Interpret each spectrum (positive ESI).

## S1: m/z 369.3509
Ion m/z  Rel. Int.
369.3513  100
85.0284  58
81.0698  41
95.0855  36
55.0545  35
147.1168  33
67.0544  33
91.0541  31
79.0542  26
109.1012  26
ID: Composition C27H45+; not identified further. Class: Steroids and steroid derivatives. (p = 1.00). Observed at 11.5 min.
Possible structures (probability): Cholestan-3-One, CC(C)CCCC(C)C1CCC2C3CCC4CC(=O)CCC4(C)C3CCC12C as [M+H-H2O]+, p=0.18; 5-beta-cholestan-3-beta,6-beta-diol, CC(C)CCCC(C)C1CCC2C3CC(O)C4CC(O)CCC4(C)C3CCC12C as [M+H-2H2O]+, p=0.07; 5beta-cholestane-3alpha,7alpha-diol, CC(C)CCCC(C)C1CCC2C3C(O)CC4CC(O)CCC4(C)C3CCC12C as [M+H-2H2O]+, p=0.06; 5alpha-Hydroxycholesterol, CC(C)CCCC(C)C1CCC2C3CCC4(O)CC(O)CCC4(C)C3CCC12C as [M+H-2H2O]+, p=0.06; CC(C)CCCC(C)C1CCC2C3CCC4CC(O)CC(O)C4(C)C3CCC12C as [M+H-2H2O]+, p=0.05; none of these, p=0.58

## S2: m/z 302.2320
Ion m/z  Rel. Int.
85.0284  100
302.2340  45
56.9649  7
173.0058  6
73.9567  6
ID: Best ion formula, uncertain: C16H32NO4+. Class: Fatty Acyls. (p = 0.90). Observed at 8.7 min.

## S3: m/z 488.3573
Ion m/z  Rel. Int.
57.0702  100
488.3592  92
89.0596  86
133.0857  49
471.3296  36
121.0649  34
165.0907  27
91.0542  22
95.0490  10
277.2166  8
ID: [M+NH4]+ of C26H46O7; best candidate, uncertain: CC(C)(C)CC(C)(C)c1ccc(OCCOCCOCCOCCOCCOCCO)cc1. Class: Benzene and substituted derivatives. (p = 0.70). Observed at 12.8 min.
Possible structures for C26H46O7 [M+NH4]+ (probability): CC(C)(C)CC(C)(C)c1ccc(OCCOCCOCCOCCOCCOCCO)cc1, p=0.70; none of these, p=0.30

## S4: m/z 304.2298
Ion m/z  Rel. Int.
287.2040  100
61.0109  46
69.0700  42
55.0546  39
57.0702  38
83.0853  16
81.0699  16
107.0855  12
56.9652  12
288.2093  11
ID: Neutral losses: NH3 to 287.2040. Best ion formula, uncertain: C16H34NO2S+. (p = 0.59). Observed at 11.7 min.

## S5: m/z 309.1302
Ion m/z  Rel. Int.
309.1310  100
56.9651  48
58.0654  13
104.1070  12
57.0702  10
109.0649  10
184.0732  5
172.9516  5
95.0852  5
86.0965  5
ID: Low-mass fragments fit 109.0649 C7H9O+, 104.1070 C5H14NO+, 95.0852 C7H11+, 58.0654 C3H8N+, 57.0702 C4H9+. Commonly read as 104.1070 (choline), though other structures fit. No formula scored well. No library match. Observed at 10.1 min.

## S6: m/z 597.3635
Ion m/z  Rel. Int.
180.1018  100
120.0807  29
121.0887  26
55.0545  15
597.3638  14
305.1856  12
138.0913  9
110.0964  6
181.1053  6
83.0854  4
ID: [M+H]+ of C33H48N4O6, probably Stercobilinogen, CCC1C(=O)NC(Cc2[nH]c(Cc3[nH]c(CC4NC(=O)C(C)C4CC)c(C)c3CCC(=O)O)c(CCC(=O)O)c2C)C1C. This ion alone may not settle the call. (p = 0.72). Observed at 10.1 min.

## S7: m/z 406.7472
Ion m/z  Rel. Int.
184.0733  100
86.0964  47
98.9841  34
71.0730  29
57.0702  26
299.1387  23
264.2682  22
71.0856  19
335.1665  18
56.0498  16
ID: Low-mass fragments fit 86.0964 C5H12N+, 71.0856 C5H11+, 57.0702 C4H9+, 56.0498 C3H6N+. No formula scored well. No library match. Observed at 11.3 min.

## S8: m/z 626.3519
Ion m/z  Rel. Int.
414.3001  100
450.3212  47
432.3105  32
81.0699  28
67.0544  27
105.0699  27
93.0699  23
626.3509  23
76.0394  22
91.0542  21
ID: Neutral losses: C6H8O6 to 450.3212. Likely formula C32H51NO11 ([M+H]+, ion C32H52NO11+). Class: Steroids and steroid derivatives. (p = 0.89). Observed at 8.8 min.
Possible structures for C32H51NO11 [M+H]+ (probability): Glycochenodeoxycholic acid 3-glucuronide, CC(CCC(=O)NCC(=O)O)C1CCC2C3C(O)CC4CC(OC5OC(C(=O)O)C(O)C(O)C5O)CCC4(C)C3CCC12C, p=0.07; CC(CCC(=O)NCC(=O)O)C1CCC2C3CCC4CC(OC5OC(C(=O)O)C(O)C(O)C5O)CCC4(C)C3CC(O)C12C (in silico), p=0.05; none of these, p=0.88

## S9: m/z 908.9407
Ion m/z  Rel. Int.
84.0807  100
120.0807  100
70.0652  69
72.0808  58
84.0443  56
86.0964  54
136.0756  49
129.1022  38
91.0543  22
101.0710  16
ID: Low-mass fragments fit 120.0807 C8H10N+, 84.0807 C5H10N+, 84.0443 C4H6NO+, 72.0808 C4H10N+, 70.0652 C4H8N+. Commonly read as 120.0807 (phenylalanine immonium), 84.0807 (lysine or pipecolate immonium), 84.0443 (glutamate or glutamine fragment), though other structures fit. No formula scored well. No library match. Observed at 9.5 min.

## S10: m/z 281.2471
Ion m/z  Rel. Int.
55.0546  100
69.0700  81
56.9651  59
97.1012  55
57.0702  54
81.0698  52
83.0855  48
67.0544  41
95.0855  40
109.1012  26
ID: Composition C18H33O2+; not identified further. Class: Fatty Acyls. (p = 1.00). Observed at 13.2 min.

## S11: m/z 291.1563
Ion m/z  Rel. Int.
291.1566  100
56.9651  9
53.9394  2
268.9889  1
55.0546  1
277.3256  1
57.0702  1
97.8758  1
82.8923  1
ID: Low-mass fragments fit 57.0702 C4H9+, 55.0546 C4H7+. No formula scored well. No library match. Observed at 9.7 min.

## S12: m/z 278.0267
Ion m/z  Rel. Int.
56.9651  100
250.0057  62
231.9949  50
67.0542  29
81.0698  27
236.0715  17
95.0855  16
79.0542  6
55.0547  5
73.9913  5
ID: Low-mass fragments fit 67.0542 C5H7+, 55.0547 C4H7+. No formula scored well. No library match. Observed at 12.5 min.

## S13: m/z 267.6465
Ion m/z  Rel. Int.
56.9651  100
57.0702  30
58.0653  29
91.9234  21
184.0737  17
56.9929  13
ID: Low-mass fragments fit 58.0653 C3H8N+, 57.0702 C4H9+. No formula scored well. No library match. Observed at 8.9 min.

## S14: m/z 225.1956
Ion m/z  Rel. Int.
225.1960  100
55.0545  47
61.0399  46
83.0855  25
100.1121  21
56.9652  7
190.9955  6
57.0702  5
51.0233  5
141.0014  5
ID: [M+H]+ of C13H24N2O, probably Dicyclohexylurea, O=C(NC1CCCCC1)NC1CCCCC1. Class: Organic carbonic acids and derivatives. (p = 0.83). Observed at 10.2 min.
Possible structures for C13H24N2O [M+H]+ (probability): Dicyclohexylurea, O=C(NC1CCCCC1)NC1CCCCC1, p=0.83; none of these, p=0.17

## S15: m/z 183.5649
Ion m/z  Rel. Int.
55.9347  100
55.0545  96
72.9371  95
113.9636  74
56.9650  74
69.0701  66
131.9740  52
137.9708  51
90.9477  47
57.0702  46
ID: No formula scored well. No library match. Observed at 10.5 min.

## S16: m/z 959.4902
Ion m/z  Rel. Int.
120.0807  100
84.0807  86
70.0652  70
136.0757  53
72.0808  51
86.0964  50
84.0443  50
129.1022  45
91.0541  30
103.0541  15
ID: Low-mass fragments fit 136.0757 C8H10NO+, 120.0807 C8H10N+, 84.0807 C5H10N+, 72.0808 C4H10N+, 70.0652 C4H8N+. Commonly read as 136.0757 (tyrosine immonium), 120.0807 (phenylalanine immonium), 84.0807 (lysine or pipecolate immonium), though other structures fit. No formula scored well. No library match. Observed at 9.5 min.

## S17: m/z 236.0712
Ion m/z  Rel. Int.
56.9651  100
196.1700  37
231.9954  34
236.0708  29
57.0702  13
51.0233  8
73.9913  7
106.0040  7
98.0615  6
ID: Reads as calcium adduct ion (CaC12H15NNa+). (p = 0.55). Observed at 13.5 min.

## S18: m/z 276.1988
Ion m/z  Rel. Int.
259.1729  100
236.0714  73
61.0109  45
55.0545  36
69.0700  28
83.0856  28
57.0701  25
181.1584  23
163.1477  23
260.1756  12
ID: Neutral losses: NH3 to 259.1729. Best ion formula, uncertain: C14H30NO2S+. (p = 0.75). Observed at 10.2 min.
Possible structures for C14H26O2S [M+NH4]+ (probability): CCCCCCCCCC1CC(=O)OCCS1 (in silico), p=0.16; none of these, p=0.84

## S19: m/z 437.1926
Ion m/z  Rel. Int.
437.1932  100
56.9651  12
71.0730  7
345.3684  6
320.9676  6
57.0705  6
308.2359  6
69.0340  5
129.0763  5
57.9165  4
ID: Best ion formula, uncertain: C24H30NaO6+. A better scan would help confirm this. Observed at 10.7 min.

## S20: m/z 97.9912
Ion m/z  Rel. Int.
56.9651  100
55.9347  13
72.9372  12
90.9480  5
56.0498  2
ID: Likely inorganic or metal-containing ion. (p = 0.80). Observed at 12.2 min.

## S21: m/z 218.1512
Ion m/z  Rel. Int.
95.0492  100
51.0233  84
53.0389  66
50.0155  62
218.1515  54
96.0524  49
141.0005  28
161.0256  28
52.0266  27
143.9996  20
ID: Likely formula C12H21NO ([M+Na]+, ion C12H21NNaO+). This ion alone may not settle the call. (p = 0.70). Observed at 12.3 min.

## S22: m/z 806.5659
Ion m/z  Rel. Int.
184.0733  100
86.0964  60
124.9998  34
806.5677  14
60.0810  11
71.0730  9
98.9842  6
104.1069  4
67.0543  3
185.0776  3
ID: Likely the lipid PC 38:6 (C46H80NO8P, [M+H]+). (p = 0.81). Observed at 11.2 min.

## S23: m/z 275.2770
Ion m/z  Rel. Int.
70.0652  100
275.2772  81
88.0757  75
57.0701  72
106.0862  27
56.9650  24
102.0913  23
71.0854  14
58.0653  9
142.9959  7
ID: Best ion formula, uncertain: C16H36NO2+. What was isolated is the M+1 isotope of that ion. (p = 0.87). Observed at 10.8 min.

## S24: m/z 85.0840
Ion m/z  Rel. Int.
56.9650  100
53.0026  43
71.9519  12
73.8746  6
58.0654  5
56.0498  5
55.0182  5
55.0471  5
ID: No formula scored well. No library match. Observed at 13.4 min.

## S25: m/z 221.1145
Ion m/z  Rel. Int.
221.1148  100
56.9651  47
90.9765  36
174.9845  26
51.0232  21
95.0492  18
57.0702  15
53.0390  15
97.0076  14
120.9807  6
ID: Low-mass fragments fit 95.0492 C6H7O+, 57.0702 C4H9+, 53.0390 C4H5+, 51.0232 C4H3+. No formula scored well. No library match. Observed at 9.0 min.

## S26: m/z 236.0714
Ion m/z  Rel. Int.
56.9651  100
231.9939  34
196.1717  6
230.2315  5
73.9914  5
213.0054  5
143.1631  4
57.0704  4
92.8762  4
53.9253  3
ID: Reads as calcium adduct ion (CaC12H15NNa+). (p = 0.55). Observed at 10.4 min.

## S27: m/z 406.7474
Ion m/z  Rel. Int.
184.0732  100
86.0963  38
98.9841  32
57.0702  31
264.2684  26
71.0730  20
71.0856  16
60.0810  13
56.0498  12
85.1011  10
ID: Low-mass fragments fit 86.0963 C5H12N+, 71.0856 C5H11+, 60.0810 C3H10N+, 57.0702 C4H9+, 56.0498 C3H6N+. No formula scored well. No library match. Observed at 12.3 min.

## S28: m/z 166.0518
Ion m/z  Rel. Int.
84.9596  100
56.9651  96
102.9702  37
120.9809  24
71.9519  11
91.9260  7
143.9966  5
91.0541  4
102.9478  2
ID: Reads as calcium adduct ion (CaC5H10N4+). (p = 0.59). Observed at 8.3 min.

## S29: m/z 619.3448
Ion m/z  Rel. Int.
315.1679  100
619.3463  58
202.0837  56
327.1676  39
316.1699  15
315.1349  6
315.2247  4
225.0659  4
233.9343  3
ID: [M+Na]+ of C33H48N4O6, probably Stercobilinogen, CCC1C(=O)NC(Cc2[nH]c(Cc3[nH]c(CC4NC(=O)C(C)C4CC)c(C)c3CCC(=O)O)c(CCC(=O)O)c2C)C1C. (p = 0.75). Observed at 10.1 min.
Possible structures for C33H48N4O6 [M+Na]+ (probability): Stercobilinogen, CCC1C(=O)NC(Cc2[nH]c(Cc3[nH]c(CC4NC(=O)C(C)C4CC)c(C)c3CCC(=O)O)c(CCC(=O)O)c2C)C1C, p=0.75; none of these, p=0.25

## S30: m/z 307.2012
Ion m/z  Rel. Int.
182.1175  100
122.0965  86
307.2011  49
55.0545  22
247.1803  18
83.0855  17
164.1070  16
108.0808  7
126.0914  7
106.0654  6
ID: Neutral losses: C2H4O2 to 247.1803. Best ion formula, uncertain: C17H27N2O3+. (p = 0.51). Observed at 8.3 min.

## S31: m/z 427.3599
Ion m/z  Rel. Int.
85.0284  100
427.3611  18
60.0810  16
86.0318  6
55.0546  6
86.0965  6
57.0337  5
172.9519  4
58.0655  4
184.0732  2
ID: Best ion formula, uncertain: C25H48NO4+. What was isolated is the M+1 isotope of that ion. (p = 0.76). Observed at 12.3 min.

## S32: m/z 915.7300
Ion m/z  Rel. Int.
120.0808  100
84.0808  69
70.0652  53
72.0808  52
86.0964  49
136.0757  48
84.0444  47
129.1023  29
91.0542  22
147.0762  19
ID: Low-mass fragments fit 120.0808 C8H10N+, 86.0964 C5H12N+, 84.0808 C5H10N+, 72.0808 C4H10N+, 70.0652 C4H8N+. Commonly read as 120.0808 (phenylalanine immonium), 86.0964 (leucine or isoleucine immonium), 84.0808 (lysine or pipecolate immonium), though other structures fit. No formula scored well. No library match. Observed at 9.5 min.

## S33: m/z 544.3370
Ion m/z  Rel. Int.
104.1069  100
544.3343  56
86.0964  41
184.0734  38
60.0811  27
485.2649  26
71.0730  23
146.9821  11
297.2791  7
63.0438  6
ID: Neutral losses: C3H9N to 485.2649. Low-mass fragments fit 104.1069 C5H14NO+, 86.0964 C5H12N+, 63.0438 C2H7O2+, 60.0811 C3H10N+. Commonly read as 104.1069 (choline), though other structures fit. Tentative formulas, best first: C26H52NNaO7P+ (score 0.76, explains 91%); C30H46N3O6+ (score 0.24, explains 85%). The first would be C26H52NO7P as [M+Na]+. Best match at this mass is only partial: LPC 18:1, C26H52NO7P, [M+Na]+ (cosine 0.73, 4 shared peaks). Observed at 9.5 min.

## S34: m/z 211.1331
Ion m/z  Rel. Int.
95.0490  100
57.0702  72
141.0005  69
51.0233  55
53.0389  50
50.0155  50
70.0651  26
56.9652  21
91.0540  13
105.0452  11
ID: Low-mass fragments fit 95.0490 C6H7O+, 91.0540 C7H7+, 57.0702 C4H9+, 53.0389 C4H5+, 51.0233 C4H3+. No formula scored well. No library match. Observed at 9.4 min.

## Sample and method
Source: Homo sapiens
Mass spectrometer: Q Exactive
Clinical group: first episode psychosis
Material: plasma
Dataset: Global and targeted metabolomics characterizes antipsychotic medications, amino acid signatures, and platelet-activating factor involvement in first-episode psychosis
